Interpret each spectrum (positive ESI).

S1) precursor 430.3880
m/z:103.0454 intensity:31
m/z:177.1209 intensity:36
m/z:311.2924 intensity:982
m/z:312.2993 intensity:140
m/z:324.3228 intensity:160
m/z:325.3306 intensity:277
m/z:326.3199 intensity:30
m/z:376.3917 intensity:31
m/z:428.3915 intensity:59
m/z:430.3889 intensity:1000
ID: Best ion formula, uncertain: C25H52NO4+. This scan alone may not settle the call. (p = 0.82). Eluted at 6.5 min.
Annotated peaks: 311.2924 C20H39O2+ (C5H13NO2 lost); 430.3889 C25H52NO4+ (precursor)

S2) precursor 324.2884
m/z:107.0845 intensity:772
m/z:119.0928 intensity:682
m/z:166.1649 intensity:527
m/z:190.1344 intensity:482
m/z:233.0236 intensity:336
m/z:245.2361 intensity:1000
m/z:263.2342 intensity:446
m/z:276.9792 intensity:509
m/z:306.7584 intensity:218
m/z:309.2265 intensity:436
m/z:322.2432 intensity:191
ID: Ranked ion formulas (unconfirmed): C20H38NO2+ (35% of fragment height). Eluted at 6.5 min.

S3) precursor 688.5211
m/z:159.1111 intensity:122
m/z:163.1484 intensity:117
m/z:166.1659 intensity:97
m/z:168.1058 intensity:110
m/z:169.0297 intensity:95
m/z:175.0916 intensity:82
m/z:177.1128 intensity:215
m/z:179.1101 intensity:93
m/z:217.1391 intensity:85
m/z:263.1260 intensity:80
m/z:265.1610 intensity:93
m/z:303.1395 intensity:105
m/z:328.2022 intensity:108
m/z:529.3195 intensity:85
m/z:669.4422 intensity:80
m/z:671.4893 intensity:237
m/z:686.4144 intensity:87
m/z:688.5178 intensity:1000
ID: Best ion formula, uncertain: C34H74NO12+. This scan alone may not settle the call. Eluted at 6.5 min.

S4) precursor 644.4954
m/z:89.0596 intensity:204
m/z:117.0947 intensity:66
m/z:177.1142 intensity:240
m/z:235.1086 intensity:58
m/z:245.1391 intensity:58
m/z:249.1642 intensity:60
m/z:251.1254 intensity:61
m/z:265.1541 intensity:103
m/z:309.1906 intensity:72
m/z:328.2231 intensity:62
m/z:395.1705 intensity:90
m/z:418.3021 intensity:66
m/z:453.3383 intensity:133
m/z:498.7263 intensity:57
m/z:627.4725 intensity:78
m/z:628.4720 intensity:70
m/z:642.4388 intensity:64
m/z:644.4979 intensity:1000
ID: Best ion formula, uncertain: C32H70NO11+. Eluted at 6.6 min.

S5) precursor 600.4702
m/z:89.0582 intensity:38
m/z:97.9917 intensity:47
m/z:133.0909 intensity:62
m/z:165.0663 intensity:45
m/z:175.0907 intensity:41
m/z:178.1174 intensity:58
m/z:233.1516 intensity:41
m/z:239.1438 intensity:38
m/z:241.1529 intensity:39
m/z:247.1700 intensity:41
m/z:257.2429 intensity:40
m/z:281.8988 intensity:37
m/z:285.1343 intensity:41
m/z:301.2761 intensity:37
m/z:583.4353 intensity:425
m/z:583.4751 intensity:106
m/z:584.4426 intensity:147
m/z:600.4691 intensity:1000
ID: Composition C30H66NO10+; not identified further. This scan alone may not settle the call. Eluted at 6.6 min.

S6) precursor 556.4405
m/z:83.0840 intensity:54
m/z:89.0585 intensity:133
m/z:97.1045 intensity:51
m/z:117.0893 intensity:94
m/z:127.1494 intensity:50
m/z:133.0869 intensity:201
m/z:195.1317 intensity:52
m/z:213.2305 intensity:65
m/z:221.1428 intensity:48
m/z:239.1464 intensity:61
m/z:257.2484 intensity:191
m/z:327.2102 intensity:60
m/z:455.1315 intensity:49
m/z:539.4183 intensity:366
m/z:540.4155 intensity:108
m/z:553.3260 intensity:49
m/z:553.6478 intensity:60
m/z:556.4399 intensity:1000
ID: Best ion formula, uncertain: C28H62NO9+. This scan alone may not settle the call. Eluted at 6.6 min.

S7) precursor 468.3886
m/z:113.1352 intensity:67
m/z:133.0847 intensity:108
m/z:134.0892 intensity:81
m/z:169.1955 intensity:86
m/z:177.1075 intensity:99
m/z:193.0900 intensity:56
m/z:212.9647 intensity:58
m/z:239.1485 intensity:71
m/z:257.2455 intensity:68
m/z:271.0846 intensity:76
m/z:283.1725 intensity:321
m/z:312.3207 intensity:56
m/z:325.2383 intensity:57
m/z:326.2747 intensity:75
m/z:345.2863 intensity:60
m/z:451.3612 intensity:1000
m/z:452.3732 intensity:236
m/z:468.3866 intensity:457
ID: Ion C24H54NO7+, likely [M+NH4]+ of C24H50O7; structure open. This scan alone may not settle the call. (p = 0.70). Eluted at 6.6 min.
Annotated peaks: 169.1955 C12H25+; 239.1485 C10H23O6+; 257.2455 C16H33O2+; 451.3612 C24H51O7+ (NH3 lost); 468.3866 C24H54NO7+ (precursor)
Candidates for C24H50O7 [M+NH4]+, with the chance of each: Hexaethylene glycol monododecyl ether, CCCCCCCCCCCCOCCOCCOCCOCCOCCOCCO (24%); something else (76%)

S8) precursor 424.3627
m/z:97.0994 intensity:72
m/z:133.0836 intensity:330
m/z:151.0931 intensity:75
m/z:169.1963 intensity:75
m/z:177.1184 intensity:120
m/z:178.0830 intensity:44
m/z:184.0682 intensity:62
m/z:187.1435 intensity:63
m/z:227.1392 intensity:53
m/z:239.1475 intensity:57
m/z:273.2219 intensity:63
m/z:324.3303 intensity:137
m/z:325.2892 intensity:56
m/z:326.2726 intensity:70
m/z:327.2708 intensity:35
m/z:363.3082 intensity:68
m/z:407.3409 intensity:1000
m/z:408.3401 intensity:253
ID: Best ion formula, uncertain: C22H50NO6+. This scan alone may not settle the call. Eluted at 6.6 min.

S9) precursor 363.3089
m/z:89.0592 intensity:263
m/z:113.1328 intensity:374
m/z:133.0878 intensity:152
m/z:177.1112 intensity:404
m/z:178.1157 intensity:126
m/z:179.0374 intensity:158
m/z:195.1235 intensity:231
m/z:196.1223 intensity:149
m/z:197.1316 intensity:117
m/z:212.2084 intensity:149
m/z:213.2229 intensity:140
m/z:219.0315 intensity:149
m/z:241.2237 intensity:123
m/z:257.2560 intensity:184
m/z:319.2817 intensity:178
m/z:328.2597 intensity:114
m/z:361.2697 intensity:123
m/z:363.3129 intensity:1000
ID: Tentatively 3,6,9,12-Tetraoxatetracosan-1-ol, CCCCCCCCCCCCOCCOCCOCCOCCO or a related isomer (C20H42O5, [M+H]+). Eluted at 6.6 min.

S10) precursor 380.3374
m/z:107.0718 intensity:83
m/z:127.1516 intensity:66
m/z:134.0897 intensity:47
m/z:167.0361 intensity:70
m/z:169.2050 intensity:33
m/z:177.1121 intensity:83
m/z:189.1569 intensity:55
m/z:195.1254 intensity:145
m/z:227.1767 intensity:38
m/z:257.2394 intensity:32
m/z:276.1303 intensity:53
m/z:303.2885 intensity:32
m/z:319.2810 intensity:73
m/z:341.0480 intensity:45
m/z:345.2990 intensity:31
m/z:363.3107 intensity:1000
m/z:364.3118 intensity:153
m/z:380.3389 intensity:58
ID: Likely 3,6,9,12-Tetraoxatetracosan-1-ol, CCCCCCCCCCCCOCCOCCOCCOCCO or a close isomer (C20H42O5, [M+NH4]+). (p = 0.80). Eluted at 6.6 min.
Annotated peaks: 363.3107 C20H43O5+ (NH3 lost); 380.3389 C20H46NO5+ (precursor)
Candidates for C20H42O5 [M+NH4]+, with the chance of each: 3,6,9,12-Tetraoxatetracosan-1-ol, CCCCCCCCCCCCOCCOCCOCCOCCO (80%); something else (20%)

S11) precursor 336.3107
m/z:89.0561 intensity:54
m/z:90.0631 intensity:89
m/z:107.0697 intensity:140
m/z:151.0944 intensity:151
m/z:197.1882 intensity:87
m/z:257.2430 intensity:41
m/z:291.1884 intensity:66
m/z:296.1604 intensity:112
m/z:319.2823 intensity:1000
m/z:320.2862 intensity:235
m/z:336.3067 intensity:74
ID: Likely Triethylene Glycol Monododecyl Ether, CCCCCCCCCCCCOCCOCCOCCO or a close isomer (C18H38O4, [M+NH4]+). Likely class: Organooxygen compounds. This scan alone may not settle the call. (p = 0.75). Eluted at 6.6 min.
Annotated peaks: 107.0697 C4H11O3+; 319.2823 C18H39O4+ (NH3 lost); 336.3067 C18H42NO4+ (precursor)
Candidates for C18H38O4 [M+NH4]+, with the chance of each: Triethylene Glycol Monododecyl Ether, CCCCCCCCCCCCOCCOCCOCCO (75%); something else (25%)

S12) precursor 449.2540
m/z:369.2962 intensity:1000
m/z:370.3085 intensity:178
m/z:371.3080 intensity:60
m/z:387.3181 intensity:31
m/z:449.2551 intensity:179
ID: Likely 2-[2-(2-tetradecoxyethoxy)ethoxy]ethyl hydrogen sulfate, CCCCCCCCCCCCCCOCCOCCOCCOS(=O)(=O)O or a close isomer (C20H42O7S, [M+Na]+). Likely class: Organic sulfuric acids and derivatives. (p = 0.75). Eluted at 6.7 min.
Annotated peaks: 369.2962 C20H42NaO4+ (SO3 lost); 449.2551 C20H42NaO7S+ (precursor)
Candidates for C20H42O7S [M+Na]+, with the chance of each: 2-[2-(2-tetradecoxyethoxy)ethoxy]ethyl hydrogen sulfate, CCCCCCCCCCCCCCOCCOCCOCCOS(=O)(=O)O (75%); something else (25%)

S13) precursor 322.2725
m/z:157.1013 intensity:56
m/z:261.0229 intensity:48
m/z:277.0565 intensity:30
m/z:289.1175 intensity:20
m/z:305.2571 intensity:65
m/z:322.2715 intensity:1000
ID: Best ion formula, uncertain: C18H37NNaO2+. Another ion of the same compound would help confirm this. Eluted at 6.7 min.

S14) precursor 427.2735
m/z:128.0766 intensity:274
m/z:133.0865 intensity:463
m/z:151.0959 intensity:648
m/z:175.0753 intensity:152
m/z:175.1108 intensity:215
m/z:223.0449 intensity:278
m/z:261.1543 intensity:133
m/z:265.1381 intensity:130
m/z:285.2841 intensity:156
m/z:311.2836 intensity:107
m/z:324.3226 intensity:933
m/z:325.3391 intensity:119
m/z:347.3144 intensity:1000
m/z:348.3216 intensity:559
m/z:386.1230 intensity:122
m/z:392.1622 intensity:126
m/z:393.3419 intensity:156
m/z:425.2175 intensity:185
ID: Likely 2-[2-(2-tetradecoxyethoxy)ethoxy]ethyl hydrogen sulfate, CCCCCCCCCCCCCCOCCOCCOCCOS(=O)(=O)O or a close isomer (C20H42O7S, [M+H]+). Much of the strong signal is not assigned to this ion. Eluted at 6.7 min.

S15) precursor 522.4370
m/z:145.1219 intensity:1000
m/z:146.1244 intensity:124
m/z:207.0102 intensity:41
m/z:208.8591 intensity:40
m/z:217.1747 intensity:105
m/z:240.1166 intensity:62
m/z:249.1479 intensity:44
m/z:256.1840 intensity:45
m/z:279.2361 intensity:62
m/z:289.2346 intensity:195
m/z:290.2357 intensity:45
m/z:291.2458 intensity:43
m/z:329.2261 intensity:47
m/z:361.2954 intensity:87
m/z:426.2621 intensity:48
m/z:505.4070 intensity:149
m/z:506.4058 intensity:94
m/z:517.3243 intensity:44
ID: Best ion formula, uncertain: C28H60NO7+. This scan alone may not settle the call. (p = 0.74). Eluted at 6.8 min.
Annotated peaks: 145.1219 C8H17O2+; 249.1479 C15H21O3+; 361.2954 C20H41O5+ (C8H19NO2 lost); 505.4070 C28H57O7+ (NH3 lost); 506.4058 C27H56NO7+ (CH4 lost)

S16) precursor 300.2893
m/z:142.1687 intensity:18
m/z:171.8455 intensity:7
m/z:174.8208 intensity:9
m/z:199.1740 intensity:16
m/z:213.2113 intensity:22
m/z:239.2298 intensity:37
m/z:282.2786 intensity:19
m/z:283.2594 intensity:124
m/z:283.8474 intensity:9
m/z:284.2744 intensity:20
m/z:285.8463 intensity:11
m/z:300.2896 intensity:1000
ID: Ion C18H38NO2+, likely [M+H]+ of C18H37NO2; structure open. Eluted at 6.8 min.

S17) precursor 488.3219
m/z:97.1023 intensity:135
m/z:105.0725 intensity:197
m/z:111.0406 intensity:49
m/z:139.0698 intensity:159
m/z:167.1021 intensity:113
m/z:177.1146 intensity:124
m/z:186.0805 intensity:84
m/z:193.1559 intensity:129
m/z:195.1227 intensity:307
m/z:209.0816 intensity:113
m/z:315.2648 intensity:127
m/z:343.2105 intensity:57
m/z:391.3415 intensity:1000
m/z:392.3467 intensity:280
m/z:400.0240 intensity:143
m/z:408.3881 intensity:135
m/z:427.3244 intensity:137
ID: Ion C22H50NO8S+, likely [M+NH4]+ of C22H46O8S; structure open. This scan alone may not settle the call. (p = 0.77). Eluted at 6.8 min.
Annotated peaks: 97.1023 C7H13+; 105.0725 C5H13S+; 177.1146 C11H15NO+•; 195.1227 C8H19O5+; 209.0816 C11H13O4+; 391.3415 C22H47O5+ (H3NO3S lost)
Candidates for C22H46O8S [M+NH4]+, with the chance of each: CCCCCCCCCCCCCCOCCOCCOCCOCCOS(=O)(=O)O (44%); something else (56%)

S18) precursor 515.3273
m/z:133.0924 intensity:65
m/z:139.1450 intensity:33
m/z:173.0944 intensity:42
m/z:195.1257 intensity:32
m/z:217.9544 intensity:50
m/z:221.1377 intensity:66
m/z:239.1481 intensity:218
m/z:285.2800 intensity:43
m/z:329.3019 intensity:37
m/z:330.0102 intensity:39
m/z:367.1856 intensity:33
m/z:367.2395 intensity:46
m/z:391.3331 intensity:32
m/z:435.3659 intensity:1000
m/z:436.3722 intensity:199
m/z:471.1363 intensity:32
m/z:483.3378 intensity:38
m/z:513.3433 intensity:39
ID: Best ion formula, uncertain: C24H51O9S+. This scan alone may not settle the call. (p = 0.63). Eluted at 6.9 min.
Annotated peaks: 221.1377 C10H21O5+; 239.1481 C10H23O6+; 285.2800 C18H37O2+; 435.3659 C24H51O6+ (SO3 lost)
Candidates for C24H50O9S [M+H]+, with the chance of each: CCCCCCCCCCCCCCOCCOCCOCCOCCOCCOS(=O)(=O)O (23%); CCCCCCCCCCOCCCOCCCOCCCOCCCOCCOS(=O)(=O)O (7%); something else (70%)

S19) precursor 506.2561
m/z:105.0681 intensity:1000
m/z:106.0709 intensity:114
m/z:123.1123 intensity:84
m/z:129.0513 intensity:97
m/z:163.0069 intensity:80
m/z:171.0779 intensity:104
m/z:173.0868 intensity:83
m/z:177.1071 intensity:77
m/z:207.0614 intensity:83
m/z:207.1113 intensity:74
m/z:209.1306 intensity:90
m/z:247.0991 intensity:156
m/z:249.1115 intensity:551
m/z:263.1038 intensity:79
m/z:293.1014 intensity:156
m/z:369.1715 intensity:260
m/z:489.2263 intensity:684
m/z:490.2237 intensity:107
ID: Ranked ion formulas (unconfirmed): C25H41NNaO6S+ (89% of fragment height). Eluted at 6.9 min.

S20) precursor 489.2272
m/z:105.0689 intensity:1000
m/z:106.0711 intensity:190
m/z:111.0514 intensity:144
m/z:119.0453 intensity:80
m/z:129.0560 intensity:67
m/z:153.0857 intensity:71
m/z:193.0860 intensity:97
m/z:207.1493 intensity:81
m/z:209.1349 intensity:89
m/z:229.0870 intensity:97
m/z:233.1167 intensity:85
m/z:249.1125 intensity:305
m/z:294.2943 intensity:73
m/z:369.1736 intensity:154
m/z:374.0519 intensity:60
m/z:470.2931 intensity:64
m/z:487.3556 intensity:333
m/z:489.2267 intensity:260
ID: Best ion formula, uncertain: C30H33O6+. Another ion of the same compound would help confirm this. (p = 0.81). Eluted at 6.9 min.
Annotated peaks: 105.0689 C8H9+; 193.0860 C11H13O3+; 229.0870 C14H13O3+; 233.1167 C14H17O3+; 249.1125 C14H17O4+; 489.2267 C30H33O6+ (precursor)

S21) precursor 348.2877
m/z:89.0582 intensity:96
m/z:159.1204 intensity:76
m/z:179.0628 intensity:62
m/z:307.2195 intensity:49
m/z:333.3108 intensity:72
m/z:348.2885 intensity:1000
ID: Best ion formula, uncertain: C22H38NO2+. This scan alone may not settle the call. Eluted at 6.9 min.

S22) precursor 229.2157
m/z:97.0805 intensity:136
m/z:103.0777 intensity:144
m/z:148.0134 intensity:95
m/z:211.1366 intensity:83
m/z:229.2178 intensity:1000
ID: Best ion formula, uncertain: C14H29O2+. Eluted at 6.9 min.

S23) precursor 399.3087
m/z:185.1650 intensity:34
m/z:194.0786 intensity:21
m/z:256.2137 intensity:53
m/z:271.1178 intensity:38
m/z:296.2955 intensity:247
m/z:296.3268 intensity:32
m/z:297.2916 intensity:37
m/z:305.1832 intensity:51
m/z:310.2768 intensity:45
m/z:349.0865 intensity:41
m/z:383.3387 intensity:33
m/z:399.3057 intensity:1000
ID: Best ion formula, uncertain: C21H44NaO5+. Another ion of the same compound would help confirm this. Eluted at 7.0 min.

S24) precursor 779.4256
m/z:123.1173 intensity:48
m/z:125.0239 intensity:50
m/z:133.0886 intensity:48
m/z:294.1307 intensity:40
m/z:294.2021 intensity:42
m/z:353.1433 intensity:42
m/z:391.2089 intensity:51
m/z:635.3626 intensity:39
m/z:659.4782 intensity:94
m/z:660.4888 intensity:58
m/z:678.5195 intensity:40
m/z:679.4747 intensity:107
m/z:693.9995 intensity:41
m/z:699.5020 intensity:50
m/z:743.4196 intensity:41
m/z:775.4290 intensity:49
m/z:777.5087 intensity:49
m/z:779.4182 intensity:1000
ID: Low-mass fragments fit 125.0239 C6H5O3+, 123.1173 C9H15+. Eluted at 7.0 min.

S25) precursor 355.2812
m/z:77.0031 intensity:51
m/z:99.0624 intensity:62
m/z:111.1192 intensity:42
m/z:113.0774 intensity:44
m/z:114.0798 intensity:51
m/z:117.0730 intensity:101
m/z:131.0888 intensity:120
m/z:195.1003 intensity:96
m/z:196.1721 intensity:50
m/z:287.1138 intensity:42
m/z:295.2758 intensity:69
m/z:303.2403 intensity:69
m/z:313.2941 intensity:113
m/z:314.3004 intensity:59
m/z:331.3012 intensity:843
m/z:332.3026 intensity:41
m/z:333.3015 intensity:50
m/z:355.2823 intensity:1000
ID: Best ion formula, uncertain: C21H39O4+. This scan alone may not settle the call. Eluted at 7.0 min.

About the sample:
Organism: Homo sapiens
Acquired on: maXis
Preparation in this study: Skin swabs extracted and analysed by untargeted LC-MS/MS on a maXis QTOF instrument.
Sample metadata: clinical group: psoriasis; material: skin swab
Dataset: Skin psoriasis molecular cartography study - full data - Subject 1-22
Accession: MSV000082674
